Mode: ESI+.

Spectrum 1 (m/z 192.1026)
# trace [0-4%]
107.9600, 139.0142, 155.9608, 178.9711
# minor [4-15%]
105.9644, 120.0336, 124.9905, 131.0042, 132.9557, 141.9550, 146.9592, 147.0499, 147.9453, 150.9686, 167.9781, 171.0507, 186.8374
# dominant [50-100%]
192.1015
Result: Composition C11H14NO2+; not identified further. A better scan would help confirm this. Retention 111 s.

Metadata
Sample origin: Citrus medica
Mass spectrometer: maXis 4G
Material: leaf
Strain: Citron
Extract: ethanol
Project: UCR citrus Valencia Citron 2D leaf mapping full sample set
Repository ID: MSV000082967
